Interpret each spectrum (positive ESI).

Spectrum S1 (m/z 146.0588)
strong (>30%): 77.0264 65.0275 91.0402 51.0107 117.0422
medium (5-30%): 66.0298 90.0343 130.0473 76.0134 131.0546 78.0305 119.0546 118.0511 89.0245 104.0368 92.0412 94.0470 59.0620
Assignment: Ion formula probably C9H8NO+. A better scan would help confirm this. (p = 0.80). Elutes at 1.1 min.
Assigned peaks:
- 90.0343 C6H4N+ (loss of C3H4O)

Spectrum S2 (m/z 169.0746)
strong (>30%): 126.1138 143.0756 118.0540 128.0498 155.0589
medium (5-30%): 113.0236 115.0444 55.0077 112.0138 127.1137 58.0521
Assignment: The ion is C11H9N2+. A better scan would help confirm this. Elutes at 1.1 min.

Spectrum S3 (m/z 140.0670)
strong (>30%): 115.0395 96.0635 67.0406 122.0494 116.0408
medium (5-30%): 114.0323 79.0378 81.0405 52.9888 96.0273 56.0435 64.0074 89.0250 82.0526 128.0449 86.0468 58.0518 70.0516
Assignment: Ion formula probably C5H11NNaO2+. A better scan would help confirm this. Some main peaks are unassigned, so the spectrum may be mixed. Elutes at 1.1 min.

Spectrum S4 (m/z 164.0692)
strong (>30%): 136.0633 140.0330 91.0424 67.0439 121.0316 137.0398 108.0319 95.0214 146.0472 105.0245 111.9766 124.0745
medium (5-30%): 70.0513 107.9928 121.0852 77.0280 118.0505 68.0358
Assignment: Ion formula probably C9H10NO2+. A better scan would help confirm this. Some main peaks are unassigned, so the spectrum may be mixed. Elutes at 1.1 min.

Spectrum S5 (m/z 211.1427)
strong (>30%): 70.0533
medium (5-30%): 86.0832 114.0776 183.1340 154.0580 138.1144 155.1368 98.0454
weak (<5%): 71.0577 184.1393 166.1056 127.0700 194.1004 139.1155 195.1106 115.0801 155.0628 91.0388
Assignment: Ion C11H19N2O2+, likely [M+H]+ of C11H18N2O2; structure open. A better scan would help confirm this. (p = 0.81). Elutes at 1.2 min.

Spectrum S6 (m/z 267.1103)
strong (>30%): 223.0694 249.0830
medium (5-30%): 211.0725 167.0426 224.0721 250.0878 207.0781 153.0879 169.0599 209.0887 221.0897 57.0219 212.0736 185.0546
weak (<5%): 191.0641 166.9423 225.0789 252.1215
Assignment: Ion formula probably C16H15N2O2+. A better scan would help confirm this. Some main peaks are unassigned, so the spectrum may be mixed. Elutes at 1.2 min.

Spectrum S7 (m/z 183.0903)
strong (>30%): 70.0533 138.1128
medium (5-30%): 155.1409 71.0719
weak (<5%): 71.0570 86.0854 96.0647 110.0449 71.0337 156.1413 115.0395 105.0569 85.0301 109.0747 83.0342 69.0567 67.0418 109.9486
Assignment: Tentatively Harman, Cc1nccc2c1[nH]c1ccccc12 or a related isomer (C12H10N2, [M+H]+). A better scan would help confirm this. (p = 0.60). Elutes at 1.2 min.
Ranked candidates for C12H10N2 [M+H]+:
- 0.39 Harman, Cc1nccc2c1[nH]c1ccccc12
- 0.07 Marinoquinoline A, Cc1nc2ccccc2c2cc[nH]c12
- 0.54 none of these

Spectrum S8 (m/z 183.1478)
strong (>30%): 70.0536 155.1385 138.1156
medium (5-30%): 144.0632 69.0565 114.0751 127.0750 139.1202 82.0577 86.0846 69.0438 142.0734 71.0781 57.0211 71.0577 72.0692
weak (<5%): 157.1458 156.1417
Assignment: Ion C10H19N2O+, likely [M+H]+ of C10H18N2O; structure open. A better scan would help confirm this. (p = 0.81). Elutes at 1.2 min.
Assigned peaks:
- 69.0438 C3H5N2+

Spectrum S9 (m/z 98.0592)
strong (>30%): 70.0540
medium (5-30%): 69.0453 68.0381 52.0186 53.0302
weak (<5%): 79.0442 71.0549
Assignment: Ion formula probably C5H8NO+. A better scan would help confirm this. Some main peaks are unassigned, so the spectrum may be mixed. Elutes at 1.2 min.

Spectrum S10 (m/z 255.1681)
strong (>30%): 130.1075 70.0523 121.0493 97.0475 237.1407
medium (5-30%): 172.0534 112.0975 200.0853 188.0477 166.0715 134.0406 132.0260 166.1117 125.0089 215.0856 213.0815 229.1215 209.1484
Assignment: The ion is C13H23N2O3+. A better scan would help confirm this. Some main peaks are unassigned, so the spectrum may be mixed. Elutes at 1.2 min.

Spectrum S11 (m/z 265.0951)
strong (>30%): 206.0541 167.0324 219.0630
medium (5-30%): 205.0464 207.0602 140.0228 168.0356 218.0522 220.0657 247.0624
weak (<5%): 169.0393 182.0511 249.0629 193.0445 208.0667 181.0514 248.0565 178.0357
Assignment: The ion is C16H13N2O2+. A better scan would help confirm this. Some main peaks are unassigned, so the spectrum may be mixed. Elutes at 1.3 min.

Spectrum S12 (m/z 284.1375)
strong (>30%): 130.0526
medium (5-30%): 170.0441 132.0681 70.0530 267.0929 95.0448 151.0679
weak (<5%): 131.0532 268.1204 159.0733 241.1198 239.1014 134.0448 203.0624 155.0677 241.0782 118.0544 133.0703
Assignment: Ion formula probably C16H18N3O2+. (p = 0.63). Elutes at 1.3 min.

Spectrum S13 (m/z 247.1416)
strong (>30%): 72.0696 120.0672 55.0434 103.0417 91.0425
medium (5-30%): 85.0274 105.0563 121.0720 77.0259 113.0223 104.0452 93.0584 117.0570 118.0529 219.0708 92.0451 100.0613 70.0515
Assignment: Ion formula probably C14H19N2O2+. A better scan would help confirm this. (p = 0.70). Elutes at 1.4 min.
Assigned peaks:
- 85.0274 C4H5O2+

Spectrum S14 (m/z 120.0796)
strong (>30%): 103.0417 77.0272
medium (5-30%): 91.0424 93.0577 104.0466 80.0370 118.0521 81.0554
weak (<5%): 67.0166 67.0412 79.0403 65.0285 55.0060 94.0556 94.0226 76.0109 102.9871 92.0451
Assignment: Ion formula probably C8H10N+. A better scan would help confirm this. Elutes at 1.4 min.

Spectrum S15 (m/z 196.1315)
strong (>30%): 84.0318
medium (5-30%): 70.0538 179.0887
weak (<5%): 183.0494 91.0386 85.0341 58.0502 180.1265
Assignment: The ion is C11H18NO2+. A better scan would help confirm this. Some main peaks are unassigned, so the spectrum may be mixed. Elutes at 1.4 min.

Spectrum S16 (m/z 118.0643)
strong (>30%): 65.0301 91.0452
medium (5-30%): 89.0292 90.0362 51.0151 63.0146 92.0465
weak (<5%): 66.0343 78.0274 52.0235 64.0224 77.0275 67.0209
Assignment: Ion formula probably C8H8N+. Another ion of the same compound would help confirm this. Some main peaks are unassigned, so the spectrum may be mixed. Elutes at 1.4 min.

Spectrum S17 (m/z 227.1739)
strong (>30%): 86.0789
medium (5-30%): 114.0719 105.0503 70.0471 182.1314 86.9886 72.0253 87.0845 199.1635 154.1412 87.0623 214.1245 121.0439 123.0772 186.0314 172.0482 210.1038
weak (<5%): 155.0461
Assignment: Ion formula probably C12H23N2O2+. A better scan would help confirm this. Some main peaks are unassigned, so the spectrum may be mixed. Elutes at 1.5 min.

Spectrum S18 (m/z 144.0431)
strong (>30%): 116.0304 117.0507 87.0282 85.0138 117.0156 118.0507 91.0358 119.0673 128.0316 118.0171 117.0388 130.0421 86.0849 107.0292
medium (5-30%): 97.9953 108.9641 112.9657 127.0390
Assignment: The ion is C9H6NO+. A better scan would help confirm this. Elutes at 1.5 min.

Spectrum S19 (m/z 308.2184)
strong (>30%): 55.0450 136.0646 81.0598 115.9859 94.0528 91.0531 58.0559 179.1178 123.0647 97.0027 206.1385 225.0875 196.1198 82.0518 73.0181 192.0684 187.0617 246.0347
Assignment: Ion formula probably C18H30NO3+. A better scan would help confirm this. Some main peaks are unassigned, so the spectrum may be mixed. Elutes at 1.6 min.

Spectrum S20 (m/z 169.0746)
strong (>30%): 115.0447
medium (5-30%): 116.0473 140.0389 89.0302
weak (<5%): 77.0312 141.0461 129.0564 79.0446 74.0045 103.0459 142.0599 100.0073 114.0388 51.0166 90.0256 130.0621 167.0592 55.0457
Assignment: The ion is C11H9N2+. Elutes at 1.6 min.

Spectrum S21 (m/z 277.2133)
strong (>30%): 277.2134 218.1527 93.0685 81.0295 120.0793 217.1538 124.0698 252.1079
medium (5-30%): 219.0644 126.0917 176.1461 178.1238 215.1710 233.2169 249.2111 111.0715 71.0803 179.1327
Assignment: No confident match or formula. Elutes at 1.7 min.

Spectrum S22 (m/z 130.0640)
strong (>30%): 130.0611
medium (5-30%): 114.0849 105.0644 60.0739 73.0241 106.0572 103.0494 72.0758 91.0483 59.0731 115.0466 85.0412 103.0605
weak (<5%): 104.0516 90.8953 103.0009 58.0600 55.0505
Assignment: No confident match or formula. Elutes at 1.7 min.

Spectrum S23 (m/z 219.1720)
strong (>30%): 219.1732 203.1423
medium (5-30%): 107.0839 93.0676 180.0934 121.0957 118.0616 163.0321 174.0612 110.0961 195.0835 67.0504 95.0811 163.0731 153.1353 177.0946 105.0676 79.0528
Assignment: The ion is C15H23O+. A better scan would help confirm this. Some main peaks are unassigned, so the spectrum may be mixed. Elutes at 1.8 min.

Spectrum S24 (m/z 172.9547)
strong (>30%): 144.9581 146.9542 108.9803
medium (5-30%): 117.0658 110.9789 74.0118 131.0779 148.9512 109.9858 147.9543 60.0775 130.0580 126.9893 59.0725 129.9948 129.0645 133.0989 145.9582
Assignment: Reads as inorganic or metal-containing ion. (p = 0.80). Elutes at 1.8 min.

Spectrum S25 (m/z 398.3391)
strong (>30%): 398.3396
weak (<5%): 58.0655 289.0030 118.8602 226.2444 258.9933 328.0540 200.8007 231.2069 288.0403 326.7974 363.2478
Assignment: The ion is C27H44NO+. A better scan would help confirm this. Elutes at 2.0 min.

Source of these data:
Organism: Antarctic bacteria
MS platform: Agilent QTOF
This injection: treatment: untreated control; medium: GYA
Project: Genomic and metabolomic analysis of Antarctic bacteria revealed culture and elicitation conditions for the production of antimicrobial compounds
